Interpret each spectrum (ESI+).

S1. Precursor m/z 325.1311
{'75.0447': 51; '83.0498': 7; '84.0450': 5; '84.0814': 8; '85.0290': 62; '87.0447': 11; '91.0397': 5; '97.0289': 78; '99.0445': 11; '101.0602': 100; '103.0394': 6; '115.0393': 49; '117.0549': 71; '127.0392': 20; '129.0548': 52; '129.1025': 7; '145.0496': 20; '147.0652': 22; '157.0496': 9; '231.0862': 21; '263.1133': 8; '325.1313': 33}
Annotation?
Formula candidates: C13H25O7S+, score 0.73; C15H22N2O4P+, score 0.27. Top candidate: [M+H]+ of C13H24O7S. Under C13H25O7S+: assigned ions: 263.1133 C11H19O7+, 231.0862 C10H15O6+, 157.0496 C7H9O4+, 147.0652 C6H11O4+, 145.0496 C6H9O4+, 129.0548 C6H9O3+, 127.0392 C6H7O3+, 117.0549 C5H9O3+, 115.0393 C5H7O3+, 103.0394 C4H7O3+, 101.0602 C5H9O2+, 99.0445 C5H7O2+, 97.0289 C5H5O2+, 91.0397 C3H7O3+, 87.0447 C4H7O2+, 85.0290 C4H5O2+, 83.0498 C5H7O+, 75.0447 C3H7O2+. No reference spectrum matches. tR 0.8 min.

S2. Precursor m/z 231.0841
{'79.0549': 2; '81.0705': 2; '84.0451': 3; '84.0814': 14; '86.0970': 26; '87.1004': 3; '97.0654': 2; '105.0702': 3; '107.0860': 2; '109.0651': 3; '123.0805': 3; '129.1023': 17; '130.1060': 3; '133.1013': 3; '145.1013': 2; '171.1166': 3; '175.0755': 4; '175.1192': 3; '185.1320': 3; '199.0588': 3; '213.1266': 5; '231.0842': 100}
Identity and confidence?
Mass differences fit CH4O to 199.0588. Fragments with one fitting formula: 171.1166 C13H15+, 145.1013 C11H13+, 107.0860 C8H11+, 105.0702 C8H9+, 84.0814 C5H10N+, 81.0705 C6H9+, 79.0549 C6H7+. No confident formula. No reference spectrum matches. tR 1.0 min.

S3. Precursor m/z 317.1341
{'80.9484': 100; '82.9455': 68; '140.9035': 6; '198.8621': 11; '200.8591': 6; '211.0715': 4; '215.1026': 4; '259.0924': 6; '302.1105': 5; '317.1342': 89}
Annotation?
Composition C13H21N2O7+; not identified further. A better scan would help confirm this. Some main peaks are unassigned, so the spectrum may be mixed. tR 0.7 min.

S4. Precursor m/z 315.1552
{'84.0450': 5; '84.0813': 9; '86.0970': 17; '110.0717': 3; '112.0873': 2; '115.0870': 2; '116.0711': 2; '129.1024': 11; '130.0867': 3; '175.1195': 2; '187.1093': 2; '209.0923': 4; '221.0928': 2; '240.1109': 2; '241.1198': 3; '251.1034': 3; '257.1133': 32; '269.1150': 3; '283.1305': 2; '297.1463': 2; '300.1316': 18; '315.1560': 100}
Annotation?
C14H23N2O6+; most likely C14H22N2O6 as [M+H]+. No structure assigned. Likely class: Carboxylic acids and derivatives. tR 1.0 min.
Peak formulas, by exact mass: 315.1560: C14H23N2O6+ precursor; 300.1316: C13H20N2O6+•; 257.1133: C11H17N2O5+ loss of C3H6O; 251.1034: C12H15N2O4+ loss of C2H8O2; 221.0928: C11H13N2O3+ loss of C3H10O3; 209.0923: C10H13N2O3+; 130.0867: C6H12NO2+; 129.1024: C6H13N2O+; 116.0711: C5H10NO2+; 115.0870: C5H11N2O+; 86.0970: C5H12N+; 84.0813: C5H10N+; 84.0450: C4H6NO+

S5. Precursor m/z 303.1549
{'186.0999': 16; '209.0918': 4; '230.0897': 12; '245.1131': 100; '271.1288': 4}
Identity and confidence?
Tentative composition C13H23N2O6+. tR 0.9 min.
Peak formulas, by exact mass: 245.1131: C10H17N2O5+ loss of C3H6O; 230.0897: C9H14N2O5+•
Candidates for C13H22N2O6 [M+H]+, with the chance of each: Palythinol, COC1=C(NCC(=O)O)CC(O)(CO)CC1=NC(C)CO, p=0.45; other, p=0.55

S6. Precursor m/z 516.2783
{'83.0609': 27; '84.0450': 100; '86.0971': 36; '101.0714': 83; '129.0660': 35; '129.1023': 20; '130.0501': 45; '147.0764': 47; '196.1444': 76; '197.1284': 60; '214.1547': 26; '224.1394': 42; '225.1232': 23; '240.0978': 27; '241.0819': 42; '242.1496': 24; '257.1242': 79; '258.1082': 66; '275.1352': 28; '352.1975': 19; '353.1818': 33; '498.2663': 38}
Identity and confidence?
C21H38N7O8+; most likely C21H37N7O8 as [M+H]+. No structure assigned. Likely class: Polypeptides. tR 1.0 min.
Peak formulas, by exact mass: 498.2663: C21H36N7O7+ loss of H2O; 353.1818: C16H25N4O5+; 275.1352: C10H19N4O5+; 258.1082: C10H16N3O5+; 242.1496: C11H20N3O3+; 241.0819: C10H13N2O5+; 240.0978: C10H14N3O4+; 225.1232: C11H17N2O3+; 224.1394: C11H18N3O2+; 214.1547: C10H20N3O2+; 197.1284: C10H17N2O2+; 196.1444: C10H18N3O+; 147.0764: C5H11N2O3+; 130.0501: C5H8NO3+; 129.1023: C6H13N2O+; 129.0660: C5H9N2O2+; 101.0714: C4H9N2O+; 86.0971: C5H12N+; 84.0450: C4H6NO+; 83.0609: C4H7N2+

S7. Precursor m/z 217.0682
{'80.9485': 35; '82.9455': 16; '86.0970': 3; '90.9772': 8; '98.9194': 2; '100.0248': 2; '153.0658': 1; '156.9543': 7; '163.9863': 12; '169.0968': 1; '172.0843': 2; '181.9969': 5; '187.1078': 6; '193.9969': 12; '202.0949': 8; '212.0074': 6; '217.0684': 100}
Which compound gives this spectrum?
Tentative composition C7H14NaO6+. A better scan would help confirm this. tR 0.6 min.

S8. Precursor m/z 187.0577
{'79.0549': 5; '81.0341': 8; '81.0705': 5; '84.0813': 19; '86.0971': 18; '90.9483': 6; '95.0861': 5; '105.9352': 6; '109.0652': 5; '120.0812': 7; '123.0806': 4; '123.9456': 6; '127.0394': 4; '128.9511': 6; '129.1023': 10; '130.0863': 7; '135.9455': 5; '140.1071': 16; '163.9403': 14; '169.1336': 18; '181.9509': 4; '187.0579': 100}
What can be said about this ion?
No confident formula. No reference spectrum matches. tR 0.9 min.

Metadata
Source given for the study: environmental samples
Instrument: Q Exactive
Material: seawater dissolved organic matter
Extract: PPL solid-phase extraction
Dataset: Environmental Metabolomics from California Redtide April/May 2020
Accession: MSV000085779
